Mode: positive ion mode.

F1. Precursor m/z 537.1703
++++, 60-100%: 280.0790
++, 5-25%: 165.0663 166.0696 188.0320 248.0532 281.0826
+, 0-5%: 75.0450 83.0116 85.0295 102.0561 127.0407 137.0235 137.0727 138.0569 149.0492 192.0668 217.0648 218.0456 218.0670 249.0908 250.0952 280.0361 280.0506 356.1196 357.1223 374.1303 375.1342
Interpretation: Best ion formula, uncertain: C22H30N2NaO12+. Observed at 1.6 min.
Fragment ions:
137.0235 = C7H5O3+
165.0663 = C8H9N2O2+
188.0320 = C8H7NNaO3+
248.0532 = C10H11NNaO5+
280.0506 = C5H14NO12+
280.0790 = C11H15NNaO6+

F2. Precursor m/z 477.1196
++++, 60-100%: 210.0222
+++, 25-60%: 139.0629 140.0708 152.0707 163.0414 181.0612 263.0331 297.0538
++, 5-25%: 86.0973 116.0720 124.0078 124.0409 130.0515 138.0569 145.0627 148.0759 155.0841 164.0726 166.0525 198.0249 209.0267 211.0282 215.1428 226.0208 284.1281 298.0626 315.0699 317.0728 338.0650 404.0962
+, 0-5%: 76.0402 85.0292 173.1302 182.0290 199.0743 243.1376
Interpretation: Best ion formula, uncertain: C18H25N2O11S+. A better scan would help confirm this. Observed at 1.6 min.
Fragment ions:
86.0973 = C5H12N+
139.0629 = C7H9NO2+•
140.0708 = C7H10NO2+
148.0759 = C9H10NO+
152.0707 = C8H10NO2+
181.0612 = C8H9N2O3+
198.0249 = C4H8NO8+
209.0267 = C10H9O3S+
210.0222 = C9H8NO3S+
215.1428 = C15H19O+
284.1281 = C17H18NO3+
297.0538 = C12H13N2O5S+
298.0626 = C12H14N2O5S+•
338.0650 = C15H14O9+•

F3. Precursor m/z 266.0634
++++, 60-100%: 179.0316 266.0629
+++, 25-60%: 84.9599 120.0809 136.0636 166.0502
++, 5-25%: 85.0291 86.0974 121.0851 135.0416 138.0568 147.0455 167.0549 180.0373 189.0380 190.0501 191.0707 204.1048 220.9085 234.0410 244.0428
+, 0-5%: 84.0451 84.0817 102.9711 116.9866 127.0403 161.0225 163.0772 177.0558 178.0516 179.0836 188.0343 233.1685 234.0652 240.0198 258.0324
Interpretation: Fragments with one fitting formula: 85.0291 C4H5O2+, 84.0451 C4H6NO+. Formula: undetermined. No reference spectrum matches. Observed at 1.6 min.

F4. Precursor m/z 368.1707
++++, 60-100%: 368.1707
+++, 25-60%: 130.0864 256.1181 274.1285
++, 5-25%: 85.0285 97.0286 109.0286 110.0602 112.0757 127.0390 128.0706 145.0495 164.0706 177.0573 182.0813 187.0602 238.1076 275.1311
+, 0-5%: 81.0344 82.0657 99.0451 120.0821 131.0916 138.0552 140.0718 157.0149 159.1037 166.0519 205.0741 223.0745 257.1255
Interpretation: Best ion formula, uncertain: C18H26NO7+. A better scan would help confirm this. Observed at 1.6 min.
Fragment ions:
81.0344 = C5H5O+
85.0285 = C4H5O2+
97.0286 = C5H5O2+
99.0451 = C5H7O2+
109.0286 = C6H5O2+
110.0602 = C6H8NO+
112.0757 = C6H10NO+
127.0390 = C6H7O3+
128.0706 = C6H10NO2+
130.0864 = C6H12NO2+
138.0552 = C7H8NO2+
145.0495 = C6H9O4+
164.0706 = C9H10NO2+
182.0813 = C9H12NO3+
187.0602 = C8H11O5+
223.0745 = C15H11O2+
238.1076 = C12H16NO4+
256.1181 = C12H18NO5+
274.1285 = C12H20NO6+
368.1707 = C18H26NO7+ (precursor)

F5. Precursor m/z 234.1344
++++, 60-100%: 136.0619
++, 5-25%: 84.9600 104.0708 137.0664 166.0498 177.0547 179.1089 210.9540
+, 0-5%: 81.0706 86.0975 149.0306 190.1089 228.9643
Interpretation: Fragments with one fitting formula: 136.0619 C5H6N5+, 104.0708 C4H10NO2+. Formula: undetermined. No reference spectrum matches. Observed at 1.6 min.

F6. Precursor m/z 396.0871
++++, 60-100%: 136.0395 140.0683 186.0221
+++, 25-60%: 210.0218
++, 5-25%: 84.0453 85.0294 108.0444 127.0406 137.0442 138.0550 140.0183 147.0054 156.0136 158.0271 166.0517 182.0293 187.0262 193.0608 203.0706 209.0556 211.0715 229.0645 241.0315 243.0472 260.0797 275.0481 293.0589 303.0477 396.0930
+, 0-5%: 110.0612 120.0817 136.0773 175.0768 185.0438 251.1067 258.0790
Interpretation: Fragments with one fitting formula: 138.0550 C7H8NO2+, 108.0444 C6H6NO+. Formula: undetermined. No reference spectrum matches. Observed at 1.6 min.

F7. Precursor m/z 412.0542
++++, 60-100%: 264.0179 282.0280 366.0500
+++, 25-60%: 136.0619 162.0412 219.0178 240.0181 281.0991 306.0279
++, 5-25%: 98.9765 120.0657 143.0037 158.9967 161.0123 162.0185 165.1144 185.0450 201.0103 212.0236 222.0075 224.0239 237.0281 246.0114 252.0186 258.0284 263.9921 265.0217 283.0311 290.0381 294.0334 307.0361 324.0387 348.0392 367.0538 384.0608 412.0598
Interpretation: Neutral losses: CO to 384.0608, CH2O2 to 366.0500, CH2O2 + H2O to 348.0392. Fragments with one fitting formula: 162.0412 C6H4N5O+, 136.0619 C5H6N5+, 120.0657 C4H10NO3+. Formula: undetermined. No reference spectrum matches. Observed at 1.6 min.

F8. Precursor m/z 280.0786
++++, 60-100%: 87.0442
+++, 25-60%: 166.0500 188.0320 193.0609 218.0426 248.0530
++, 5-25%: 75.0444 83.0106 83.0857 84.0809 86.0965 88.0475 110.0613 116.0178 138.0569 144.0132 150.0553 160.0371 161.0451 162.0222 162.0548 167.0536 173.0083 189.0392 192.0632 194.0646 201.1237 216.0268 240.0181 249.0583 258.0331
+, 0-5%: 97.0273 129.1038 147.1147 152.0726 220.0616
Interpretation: Neutral losses: CH4O to 248.0530. Fragments with one fitting formula: 87.0442 C4H7O2+, 86.0965 C5H12N+, 84.0809 C5H10N+, 83.0857 C6H11+, 75.0444 C3H7O2+. Formula: undetermined. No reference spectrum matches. Observed at 1.6 min.

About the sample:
Organism: Zea mays with Bacillus subtilis
Mass spectrometer: Q-Exactive
Preparation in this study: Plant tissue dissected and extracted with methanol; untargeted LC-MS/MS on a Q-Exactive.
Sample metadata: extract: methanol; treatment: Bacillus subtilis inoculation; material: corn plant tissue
Data set: Corn-Bacillus Interaction V
